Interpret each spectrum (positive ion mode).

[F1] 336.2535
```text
126.0548 <100> C6H8NO2+
152.0706 <47> C8H10NO2+ (C12H24O lost)
321.3150 <41>
336.2534 <37> precursor
140.0704 <26> C7H10NO2+ (C13H24O lost)
114.0549 <23> C5H8NO2+
154.0500 <17> C7H8NO3+ (C13H26 lost)
95.0858 <17> C7H11+
97.1014 <16> C7H13+
303.3046 <16>
83.0858 <14> C6H11+
109.1015 <11> C8H13+
166.0864 <11> C9H12NO2+ (C11H22O lost)
81.0700 <11> C6H9+
128.0708 <10> C6H10NO2+
100.0759 <9> C5H10NO+
124.0758 <8> C7H10NO+
69.0705 <8> C5H9+
```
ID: C20H34NO3+; most likely C20H33NO3 as [M+H]+. No structure assigned. tR 17.1 min.

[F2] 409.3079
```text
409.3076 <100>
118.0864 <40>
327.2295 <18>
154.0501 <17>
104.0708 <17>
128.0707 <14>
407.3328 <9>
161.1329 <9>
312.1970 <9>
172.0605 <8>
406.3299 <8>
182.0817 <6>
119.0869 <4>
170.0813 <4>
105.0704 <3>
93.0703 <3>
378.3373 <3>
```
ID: Fragments with one fitting formula: 161.1329 C12H17+, 154.0501 C7H8NO3+, 118.0864 C5H12NO2+, 105.0704 C8H9+, 104.0708 C4H10NO2+, 93.0703 C7H9+. tR 17.4 min.

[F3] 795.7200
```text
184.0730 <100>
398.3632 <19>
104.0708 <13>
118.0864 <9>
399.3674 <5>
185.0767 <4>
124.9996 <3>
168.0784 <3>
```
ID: Fragments with one fitting formula: 118.0864 C5H12NO2+, 104.0708 C4H10NO2+. tR 17.6 min.

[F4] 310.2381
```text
310.2377 <100> precursor
140.0704 <12> C7H10NO2+ (C11H22O lost)
166.0859 <9> C9H12NO2+ (C9H20O lost)
126.0553 <6> C6H8NO2+ (C12H24O lost)
95.0850 <4> C7H11+
```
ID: Tentatively CCCCCCCCCCCC(=O)c1c(O)c(C)n(C)c1O or a related isomer (C18H31NO3, [M+H]+). tR 17.7 min.
Candidates for C18H31NO3 [M+H]+, with the chance of each: 0.42 CCCCCCCCCCCC(=O)c1c(O)c(C)n(C)c1O; 0.03 2-dodecanimidoyl-3,4-dihydroxycyclohex-2-en-1-one, CCCCCCCCCCCC(=N)C1=C(O)C(O)CCC1=O; 0.55 none of these

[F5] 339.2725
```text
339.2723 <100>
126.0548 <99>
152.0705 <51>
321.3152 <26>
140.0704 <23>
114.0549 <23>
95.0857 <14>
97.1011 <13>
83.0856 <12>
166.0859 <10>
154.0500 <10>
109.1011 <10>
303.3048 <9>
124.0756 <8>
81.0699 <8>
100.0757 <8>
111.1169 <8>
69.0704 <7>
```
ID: C20H36NO3+; most likely C20H35NO3 as [M+H]+. No structure assigned. What was isolated is the M+1 isotope of that ion. tR 17.7 min.

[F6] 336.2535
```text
126.0547 <100> C6H8NO2+
152.0706 <49> C8H10NO2+ (C12H24O lost)
321.3148 <40>
336.2530 <39> precursor
140.0698 <23> C7H10NO2+ (C13H24O lost)
114.0549 <19> C5H8NO2+
154.0498 <17> C7H8NO3+ (C13H26 lost)
128.0705 <16> C6H10NO2+
303.3036 <14>
95.0854 <14> C7H11+
109.1010 <13> C8H13+
97.1011 <13> C7H13+
83.0861 <11> C6H11+
111.1169 <10> C8H15+
97.0642 <9> C6H9O+
69.0704 <9> C5H9+
98.0605 <9> C5H8NO+
81.0703 <8> C6H9+
```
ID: C20H34NO3+; most likely C20H33NO3 as [M+H]+. No structure assigned. tR 18.2 min.

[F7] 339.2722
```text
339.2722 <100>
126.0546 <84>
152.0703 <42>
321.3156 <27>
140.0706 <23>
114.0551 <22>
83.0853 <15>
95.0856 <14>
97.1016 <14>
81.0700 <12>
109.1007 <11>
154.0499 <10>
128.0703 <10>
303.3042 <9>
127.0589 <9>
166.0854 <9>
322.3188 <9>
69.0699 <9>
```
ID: Tentatively CCCCCCCCCCCCCC(=O)c1c(O)c(C)n(C)c1O or a related isomer (C20H35NO3, [M+H]+). What was isolated is the M+1 isotope of that ion. tR 18.3 min.

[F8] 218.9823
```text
200.9723 <100>
182.9615 <86>
218.9832 <82> precursor
126.9720 <56> C4HNO2S+•
108.9617 <55>
144.9826 <30>
201.9738 <22>
202.9706 <21>
183.9630 <21>
162.9931 <20> C5H4N2NaOS+ (C2O2 lost)
154.9674 <20>
138.9720 <19>
127.9729 <16>
184.9605 <15>
172.9775 <15>
98.9773 <14> C3HNOS+•
190.9882 <13> C6H4N2NaO2S+ (CO lost)
82.9820 <13> C3HNS+•
```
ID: Ion formula probably C7H4N2NaO3S+. The call may need more than this one scan. tR 22.0 min.

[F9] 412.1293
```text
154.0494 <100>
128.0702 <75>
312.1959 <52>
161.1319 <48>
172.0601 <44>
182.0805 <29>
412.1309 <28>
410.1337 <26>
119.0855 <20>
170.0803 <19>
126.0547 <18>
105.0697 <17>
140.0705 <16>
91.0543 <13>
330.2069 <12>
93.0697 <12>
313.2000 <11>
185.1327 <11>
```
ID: Fragments with one fitting formula: 161.1319 C12H17+, 119.0855 C9H11+, 105.0697 C8H9+, 93.0697 C7H9+, 91.0543 C7H7+. tR 24.7 min.

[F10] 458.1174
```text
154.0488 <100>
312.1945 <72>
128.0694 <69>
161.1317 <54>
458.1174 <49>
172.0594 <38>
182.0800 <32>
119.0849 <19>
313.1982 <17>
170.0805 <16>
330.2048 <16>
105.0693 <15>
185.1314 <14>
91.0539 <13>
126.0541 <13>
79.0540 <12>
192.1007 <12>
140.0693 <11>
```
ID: Fragments with one fitting formula: 161.1317 C12H17+, 119.0849 C9H11+, 105.0693 C8H9+, 91.0539 C7H7+, 79.0540 C6H7+. tR 24.7 min.

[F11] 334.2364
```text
154.0488 <100> C7H8NO3+ (C13H24 lost)
334.2365 <63> precursor
128.0700 <61> C6H10NO2+
172.0591 <51>
316.2260 <38> C20H30NO2+ (H2O lost)
140.0694 <21> C7H10NO2+ (C13H22O lost)
182.0798 <21> C9H12NO3+ (C11H20 lost)
126.0539 <21> C6H8NO2+
170.0803 <16> C8H12NO3+ (C12H20 lost)
95.0851 <11> C7H11+
97.0276 <11> C5H5O2+
140.0335 <11> C6H6NO3+ (C14H26 lost)
318.2407 <8>
152.0695 <8> C8H10NO2+ (C12H22O lost)
317.2287 <7>
155.0515 <7>
194.1159 <7> C11H16NO2+ (C9H16O lost)
109.1005 <7> C8H13+
```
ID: C20H32NO3+; most likely C20H31NO3 as [M+H]+. No structure assigned. tR 24.8 min.

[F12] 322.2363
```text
322.2361 <100> precursor
154.0488 <63> C7H8NO3+ (C12H24 lost)
172.0594 <26>
128.0698 <24> C6H10NO2+ (C13H22O lost)
126.0542 <18> C6H8NO2+ (C13H24O lost)
140.0699 <17> C7H10NO2+ (C12H22O lost)
304.2259 <13> C19H30NO2+ (H2O lost)
166.0852 <10> C9H12NO2+ (C10H20O lost)
140.0334 <10> C6H6NO3+ (C13H26 lost)
182.0801 <7> C9H12NO3+ (C10H20 lost)
97.0279 <6> C5H5O2+
152.0697 <6> C8H10NO2+ (C11H22O lost)
114.0542 <5> C5H8NO2+
155.0524 <5>
95.0850 <5> C7H11+
81.0697 <4> C6H9+
113.0227 <4> C5H5O3+
109.1005 <3> C8H13+
```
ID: C19H32NO3+; most likely C19H31NO3 as [M+H]+. No structure assigned. tR 24.8 min.

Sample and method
Organism or sample type: Melophlus (sponge)
Setting: Guam
Material: frozen sponge tissue
Extract: dichloromethane-methanol (1:1)
Method: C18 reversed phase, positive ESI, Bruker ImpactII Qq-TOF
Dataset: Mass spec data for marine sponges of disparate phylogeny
Tags: Marine sponge, Natural products
